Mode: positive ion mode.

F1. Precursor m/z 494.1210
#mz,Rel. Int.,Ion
84.0443,31,C4H6NO+
204.0651,11,C11H10NO3+
216.0644,43,
219.0107,9,C11H7O3S+
228.0653,11,
235.0441,13,C8H11O8+
244.0427,49,C13H10NO2S+
245.0269,60,C13H9O3S+
262.0538,27,
347.0692,100,C16H15N2O5S+
348.0720,15,
365.0792,49,C16H17N2O6S+
419.0910,20,C19H19N2O7S+ loss of C2H5NO2
494.1260,21,C21H24N3O9S+ (precursor)
Call: Likely formula C21H23N3O9S ([M+H]+, ion C21H24N3O9S+). Class: Carboxylic acids and derivatives. It comes off at 418 s.
Chance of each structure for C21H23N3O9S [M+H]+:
  CC1=C(SCC(NC(=O)CCC(N)C(=O)O)C(=O)NCC(=O)O)C(=O)c2c(O)cccc2C1=O: 0.50
  other: 0.50

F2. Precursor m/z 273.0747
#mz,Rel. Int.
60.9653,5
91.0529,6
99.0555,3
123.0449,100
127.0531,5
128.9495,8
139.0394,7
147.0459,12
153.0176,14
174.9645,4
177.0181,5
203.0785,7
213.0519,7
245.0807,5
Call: The ion is C15H13O5+. A better scan would help confirm this. It comes off at 415 s.

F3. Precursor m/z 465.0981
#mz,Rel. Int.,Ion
61.0285,6,C2H5O2+
71.0483,5,C4H7O+
91.0377,7,
101.0246,6,
111.0096,7,
123.0449,6,
153.0163,13,
257.0432,8,C14H9O5+
275.0449,5,
286.9981,6,
303.0482,100,C15H11O7+
303.0827,8,
304.0460,15,
305.0516,9,
Call: The ion is C21H21O12+. Class: Flavonoids. A better scan would help confirm this. It comes off at 421 s.

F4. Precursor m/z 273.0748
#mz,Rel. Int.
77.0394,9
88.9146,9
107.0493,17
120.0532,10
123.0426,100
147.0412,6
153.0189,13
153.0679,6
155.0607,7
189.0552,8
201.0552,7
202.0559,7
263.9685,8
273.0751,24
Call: The ion is C15H13O5+. A better scan would help confirm this. It comes off at 414 s.

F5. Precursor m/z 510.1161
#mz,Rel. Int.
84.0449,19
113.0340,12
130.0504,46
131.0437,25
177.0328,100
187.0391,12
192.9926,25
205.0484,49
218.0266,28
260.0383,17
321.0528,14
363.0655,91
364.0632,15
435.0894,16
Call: Small ions: 130.0504 C5H8NO3+, 113.0340 C4H5N2O2+, 84.0449 C4H6NO+. Often a marker: 84.0449 (glutamate or glutamine fragment); isomers are possible. It comes off at 435 s.

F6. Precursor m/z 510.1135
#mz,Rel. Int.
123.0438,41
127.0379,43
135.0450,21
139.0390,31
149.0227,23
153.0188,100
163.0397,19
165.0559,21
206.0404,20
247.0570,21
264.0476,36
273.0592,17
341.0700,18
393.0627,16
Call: Small ions: 139.0390 C7H7O3+. It comes off at 416 s.

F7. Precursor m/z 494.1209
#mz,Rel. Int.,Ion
84.0438,36,C4H6NO+
130.0498,19,C5H8NO3+
204.0644,15,C11H10NO3+
216.0652,69,
219.0095,15,C11H7O3S+
244.0422,58,C13H10NO2S+
245.0274,69,
247.0305,12,
262.0538,46,
347.0703,100,C16H15N2O5S+
348.0726,13,
365.0790,53,C16H17N2O6S+
419.0913,35,C19H19N2O7S+ loss of C2H5NO2
494.1225,34,C21H24N3O9S+ (precursor)
Call: Likely formula C21H23N3O9S ([M+H]+, ion C21H24N3O9S+). Class: Carboxylic acids and derivatives. It comes off at 419 s.
Chance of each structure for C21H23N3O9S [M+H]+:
  CC1=C(SCC(NC(=O)CCC(N)C(=O)O)C(=O)NCC(=O)O)C(=O)c2c(O)cccc2C1=O: 0.50
  other: 0.50

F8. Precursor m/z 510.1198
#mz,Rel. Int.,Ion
56.0491,15,
111.0073,19,C5H3O3+
123.0456,51,
127.0378,26,C6H7O3+
135.0442,35,C8H7O2+
153.0178,100,C7H5O4+
163.0398,15,
165.0567,33,C12H7N+•
180.0387,15,
247.0596,15,C13H11O5+
264.0546,25,C5H14NO11+
273.0580,27,C11H13O8+
282.0623,19,
331.0758,18,
Call: Ion formula probably C22H24NO13+. It comes off at 415 s.

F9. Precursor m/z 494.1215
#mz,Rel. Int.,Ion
84.0449,22,C4H6NO+
189.0553,11,
216.0650,24,
217.0306,19,
219.0109,16,C11H7O3S+
244.0435,52,
245.0264,71,C13H9O3S+
246.0301,13,
262.0530,36,C13H12NO3S+
347.0704,100,C16H15N2O5S+
348.0690,15,
365.0793,29,C16H17N2O6S+
419.0910,21,C19H19N2O7S+ loss of C2H5NO2
494.1214,27,C21H24N3O9S+ (precursor)
Call: Likely formula C21H23N3O9S ([M+H]+, ion C21H24N3O9S+). Class: Carboxylic acids and derivatives. It comes off at 412 s.
Chance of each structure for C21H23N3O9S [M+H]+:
  CC1=C(SCC(NC(=O)CCC(N)C(=O)O)C(=O)NCC(=O)O)C(=O)c2c(O)cccc2C1=O: 0.50
  other: 0.50

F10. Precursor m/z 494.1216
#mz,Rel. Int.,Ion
84.0437,18,C4H6NO+
121.0290,9,C7H5O2+
216.0649,28,
217.0315,10,C12H9O2S+
219.0103,20,C11H7O3S+
244.0432,47,
245.0262,50,C13H9O3S+
247.0298,11,
262.0527,23,C13H12NO3S+
347.0693,100,C16H15N2O5S+
348.0710,14,
365.0786,27,C16H17N2O6S+
419.0891,12,C19H19N2O7S+ loss of C2H5NO2
494.1252,21,C21H24N3O9S+ (precursor)
Call: Likely formula C21H23N3O9S ([M+H]+, ion C21H24N3O9S+). Class: Carboxylic acids and derivatives. It comes off at 413 s.
Chance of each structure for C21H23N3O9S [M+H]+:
  CC1=C(SCC(NC(=O)CCC(N)C(=O)O)C(=O)NCC(=O)O)C(=O)c2c(O)cccc2C1=O: 0.50
  other: 0.50

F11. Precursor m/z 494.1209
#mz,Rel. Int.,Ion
84.0447,21,C4H6NO+
189.0570,11,C8H13O3S+
216.0652,50,
217.0696,12,
219.0120,11,C7H7O8+
230.0791,12,
244.0430,40,
245.0267,74,C13H9O3S+
262.0536,29,
347.0693,100,C16H15N2O5S+
348.0683,14,
365.0799,60,C16H17N2O6S+
419.0912,21,C19H19N2O7S+ loss of C2H5NO2
494.1204,34,C21H24N3O9S+ (precursor)
Call: Likely formula C21H23N3O9S ([M+H]+, ion C21H24N3O9S+). Class: Carboxylic acids and derivatives. It comes off at 419 s.
Chance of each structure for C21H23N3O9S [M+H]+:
  CC1=C(SCC(NC(=O)CCC(N)C(=O)O)C(=O)NCC(=O)O)C(=O)c2c(O)cccc2C1=O: 0.50
  other: 0.50

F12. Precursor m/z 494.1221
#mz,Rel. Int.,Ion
84.0442,26,C4H6NO+
204.0673,18,
216.0655,70,
219.0107,30,C11H7O3S+
244.0428,72,C13H10NO2S+
245.0239,58,
246.0377,14,
262.0551,32,C9H12NO8+
347.0719,100,
348.0696,19,
365.0807,85,C16H17N2O6S+
366.0809,19,C16H16NO9+
419.0915,43,C19H19N2O7S+ loss of C2H5NO2
494.1197,45,C21H24N3O9S+ (precursor)
Call: Likely formula C21H23N3O9S ([M+H]+, ion C21H24N3O9S+). Class: Carboxylic acids and derivatives. It comes off at 444 s.
Chance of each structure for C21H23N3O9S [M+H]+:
  CC1=C(SCC(NC(=O)CCC(N)C(=O)O)C(=O)NCC(=O)O)C(=O)c2c(O)cccc2C1=O: 0.50
  other: 0.50

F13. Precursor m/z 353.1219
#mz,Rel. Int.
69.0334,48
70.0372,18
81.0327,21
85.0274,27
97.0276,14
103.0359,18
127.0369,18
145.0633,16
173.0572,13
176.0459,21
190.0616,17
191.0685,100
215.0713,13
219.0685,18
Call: Ion formula probably C17H21O8+. A better scan would help confirm this. It comes off at 438 s.

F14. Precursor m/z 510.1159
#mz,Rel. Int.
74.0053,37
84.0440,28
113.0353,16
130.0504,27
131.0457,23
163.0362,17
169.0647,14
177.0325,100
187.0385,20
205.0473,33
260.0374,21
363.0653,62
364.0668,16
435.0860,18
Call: Mass differences fit C2H5NO2 to 435.0860. Small ions: 130.0504 C5H8NO3+, 84.0440 C4H6NO+. Often a marker: 84.0440 (glutamate or glutamine fragment); isomers are possible. It comes off at 435 s.

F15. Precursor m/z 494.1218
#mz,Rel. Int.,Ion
84.0438,43,C4H6NO+
153.0659,20,C7H9N2O2+
189.0581,14,C8H13O3S+
191.0175,16,C6H7O7+
216.0636,73,
244.0432,57,
245.0265,40,C13H9O3S+
246.0304,19,
262.0540,22,
273.0186,16,C12H7N3O3S+•
347.0698,100,C16H15N2O5S+
365.0783,66,C16H17N2O6S+
419.0905,32,C19H19N2O7S+ loss of C2H5NO2
494.1242,23,C21H24N3O9S+ (precursor)
Call: Likely formula C21H23N3O9S ([M+H]+, ion C21H24N3O9S+). Class: Carboxylic acids and derivatives. It comes off at 431 s.
Chance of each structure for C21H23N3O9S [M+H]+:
  CC1=C(SCC(NC(=O)CCC(N)C(=O)O)C(=O)NCC(=O)O)C(=O)c2c(O)cccc2C1=O: 0.50
  other: 0.50

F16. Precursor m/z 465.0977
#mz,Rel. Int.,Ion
45.0651,7,
73.0271,7,
93.0323,14,C6H5O+
93.9024,8,
157.1019,7,
165.0142,8,
205.0354,7,
229.1157,10,
257.0452,20,C14H9O5+
285.0387,11,C15H9O6+
295.0528,8,
303.0504,100,C15H11O7+
304.0575,17,C15H12O7+•
370.1895,8,
Call: Ion formula probably C21H21O12+. Class: Flavonoids. It comes off at 419 s.

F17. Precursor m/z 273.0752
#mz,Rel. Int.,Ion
77.0381,20,C6H5+
105.0327,10,C7H5O+
105.0449,13,
115.0625,8,
123.0437,100,C7H7O2+
127.0828,7,
135.0408,9,
139.0436,7,
142.0734,7,
151.0345,8,
174.0638,7,
189.0564,9,
253.0532,9,
273.0769,18,C15H13O5+ (precursor)
Call: Likely formula C15H12O5 ([M+H]+, ion C15H13O5+). A better scan would help confirm this. It comes off at 415 s.
Chance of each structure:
  Naringenin chalcone, O=C(C=Cc1ccc(O)cc1)c1c(O)cc(O)cc1O as [M+H]+: 0.09
  epicatechin, Oc1cc(O)c2c(c1)OC(c1ccc(O)c(O)c1)C(O)C2 as [M+H-H2O]+: 0.03
  other: 0.88

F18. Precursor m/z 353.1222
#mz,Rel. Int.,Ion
69.0326,42,C4H5O+
81.0338,23,C5H5O+
85.0289,13,C4H5O2+
97.0283,14,C5H5O2+
117.0685,16,
135.0441,13,C8H7O2+
145.0484,14,C6H9O4+
145.0642,17,C10H9O+
173.0566,15,
176.0499,21,
177.0504,19,
191.0688,100,C11H11O3+
192.0723,33,
215.0682,18,
Call: Likely formula C17H20O8 ([M+H]+, ion C17H21O8+). It comes off at 439 s.
Chance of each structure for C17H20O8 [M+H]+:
  Cc1c(OC2OC(CO)C(O)C(O)C2O)cc2c(O)cccc2c1O: 0.05
  Cc1cc(OC2OC(CO)C(O)C(O)C2O)c2c(O)cccc2c1O: 0.05
  other: 0.90

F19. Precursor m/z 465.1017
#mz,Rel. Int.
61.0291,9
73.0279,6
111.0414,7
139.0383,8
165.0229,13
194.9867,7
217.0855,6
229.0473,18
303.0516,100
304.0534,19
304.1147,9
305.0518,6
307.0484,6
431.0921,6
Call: The ion is C21H21O12+. A better scan would help confirm this. It comes off at 421 s.

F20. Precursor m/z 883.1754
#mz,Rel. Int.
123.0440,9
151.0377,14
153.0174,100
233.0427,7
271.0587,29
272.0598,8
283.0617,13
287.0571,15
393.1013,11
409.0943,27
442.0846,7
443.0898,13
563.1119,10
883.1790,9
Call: Small ions: 123.0440 C7H7O2+. It comes off at 410 s.

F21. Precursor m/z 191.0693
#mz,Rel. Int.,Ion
77.0362,23,
91.0535,47,C7H7+
101.0378,33,C8H5+ loss of C3H6O3
102.0459,25,C8H6+•
105.0440,22,
106.0464,18,
115.0537,44,C9H7+ loss of C2H4O3
121.0634,29,C8H9O+ loss of C3H2O2
128.0609,17,C10H8+•
145.0658,17,
147.0446,20,C9H7O2+ loss of C2H4O
163.0762,44,
176.0455,44,C10H8O3+•
191.0707,100,C11H11O3+ (precursor)
Call: The ion is C11H11O3+. A better scan would help confirm this. It comes off at 435 s.

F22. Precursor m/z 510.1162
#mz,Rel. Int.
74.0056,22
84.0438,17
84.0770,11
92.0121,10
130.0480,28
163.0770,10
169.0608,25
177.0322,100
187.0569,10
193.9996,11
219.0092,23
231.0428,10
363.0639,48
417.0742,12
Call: Small ions: 84.0438 C4H6NO+. Often a marker: 84.0438 (glutamate or glutamine fragment); isomers are possible. It comes off at 434 s.

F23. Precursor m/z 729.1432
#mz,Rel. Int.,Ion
123.0444,15,C7H7O2+
127.0357,16,
139.0374,26,
153.0182,100,C7H5O4+
163.0386,14,C9H7O3+
165.0558,9,
245.0459,8,
247.0593,18,C13H11O5+
269.0474,7,
271.0598,21,C15H11O5+
287.0538,12,C15H11O6+
289.0648,11,
559.1105,7,
578.1179,17,C33H22O10+•
Call: Likely formula C37H28O16 ([M+H]+, ion C37H29O16+). It comes off at 410 s.

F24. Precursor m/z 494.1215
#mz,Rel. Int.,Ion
84.0440,19,C4H6NO+
130.0496,10,C5H8NO3+
216.0676,39,C9H14NO3S+
244.0433,35,
245.0262,63,C13H9O3S+
246.0539,10,
262.0534,32,
347.0684,100,C16H15N2O5S+
348.0542,12,C16H14NO6S+
349.0704,10,
365.0791,33,C16H17N2O6S+
366.0877,11,C19H16N3O3S+
419.0945,14,C18H17N3O9+•
494.1249,16,C21H24N3O9S+ (precursor)
Call: Likely formula C21H23N3O9S ([M+H]+, ion C21H24N3O9S+). Class: Carboxylic acids and derivatives. It comes off at 444 s.
Chance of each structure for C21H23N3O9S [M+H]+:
  CC1=C(SCC(NC(=O)CCC(N)C(=O)O)C(=O)NCC(=O)O)C(=O)c2c(O)cccc2C1=O: 0.50
  other: 0.50

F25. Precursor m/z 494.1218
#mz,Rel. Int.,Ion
84.0436,23,C4H6NO+
216.0656,25,
219.0097,17,C11H7O3S+
228.0618,12,C8H10N3O5+
244.0421,67,C13H10NO2S+
245.0263,84,C13H9O3S+
262.0533,39,
273.0217,14,
347.0694,100,C16H15N2O5S+
348.0706,29,
365.0798,22,C16H17N2O6S+
419.0895,24,C19H19N2O7S+ loss of C2H5NO2
431.0887,10,C20H19N2O7S+ loss of CH5NO2
494.1240,23,C21H24N3O9S+ (precursor)
Call: Likely formula C21H23N3O9S ([M+H]+, ion C21H24N3O9S+). Class: Carboxylic acids and derivatives. It comes off at 413 s.
Chance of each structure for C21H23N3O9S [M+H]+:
  CC1=C(SCC(NC(=O)CCC(N)C(=O)O)C(=O)NCC(=O)O)C(=O)c2c(O)cccc2C1=O: 0.50
  other: 0.50

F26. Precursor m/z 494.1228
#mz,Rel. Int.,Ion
84.0453,16,
216.0671,50,C9H14NO3S+
219.0087,15,C9H5N3O2S+•
244.0434,63,
245.0247,59,
246.0285,16,
262.0533,46,
301.0690,15,
347.0678,100,C16H15N2O5S+
348.0774,13,C19H14N3O2S+
365.0774,34,
419.0919,19,C19H19N2O7S+ loss of C2H5NO2
420.0948,15,C19H20N2O7S+•
494.1255,35,C21H24N3O9S+ (precursor)
Call: Likely formula C21H23N3O9S ([M+H]+, ion C21H24N3O9S+). Class: Carboxylic acids and derivatives. It comes off at 431 s.
Chance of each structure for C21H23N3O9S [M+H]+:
  CC1=C(SCC(NC(=O)CCC(N)C(=O)O)C(=O)NCC(=O)O)C(=O)c2c(O)cccc2C1=O: 0.50
  other: 0.50

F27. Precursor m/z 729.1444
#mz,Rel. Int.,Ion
123.0424,17,
124.0469,11,
127.0395,25,C6H7O3+
153.0182,100,C7H5O4+
154.0198,12,
163.0372,20,
245.0449,10,C13H9O5+
247.0587,11,C13H11O5+
283.0594,10,C16H11O5+
287.0573,8,
289.0705,12,C15H13O6+
375.0495,8,C21H11O7+
407.0771,11,C22H15O8+
559.1215,8,C30H23O11+
Call: Likely formula C37H28O16 ([M+H]+, ion C37H29O16+). It comes off at 410 s.

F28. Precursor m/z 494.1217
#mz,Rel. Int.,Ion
84.0448,16,C4H6NO+
109.0775,20,
216.0631,68,C4H14N3O5S+
229.0709,16,C10H13O6+
244.0418,28,
245.0260,67,C13H9O3S+
245.0461,25,C10H13O5S+
262.0514,47,C13H12NO3S+
273.0240,21,C10H9O9+
347.0702,100,C16H15N2O5S+
348.0591,16,C18H10N3O5+
365.0798,50,C16H17N2O6S+
419.0945,22,C18H17N3O9+•
494.1252,43,C21H24N3O9S+ (precursor)
Call: Likely formula C21H23N3O9S ([M+H]+, ion C21H24N3O9S+). Class: Carboxylic acids and derivatives. It comes off at 444 s.
Chance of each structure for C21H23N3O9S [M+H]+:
  CC1=C(SCC(NC(=O)CCC(N)C(=O)O)C(=O)NCC(=O)O)C(=O)c2c(O)cccc2C1=O: 0.50
  other: 0.50

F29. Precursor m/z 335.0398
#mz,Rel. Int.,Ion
102.0893,8,
123.0581,9,
125.0234,12,C6H5O3+
147.0441,9,C9H7O2+
153.0169,100,C7H5O4+
159.0448,8,
169.0195,8,
187.0396,17,C11H7O3+
201.0160,13,
215.0327,23,C12H7O4+
243.0335,11,
269.0253,9,
271.0232,46,
317.0260,23,
Call: The ion is C15H11O9+. A better scan would help confirm this. It comes off at 429 s.

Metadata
Source: Nepenthes x ventrata
Instrument: Bruker Daltonics maXis series
Extract: polar (methanol buffer)
Time: 72 h
Method: concentrated injection, positive mode
Treatment: fed Drosophila melanogaster
Material: pitcher tissue
Project: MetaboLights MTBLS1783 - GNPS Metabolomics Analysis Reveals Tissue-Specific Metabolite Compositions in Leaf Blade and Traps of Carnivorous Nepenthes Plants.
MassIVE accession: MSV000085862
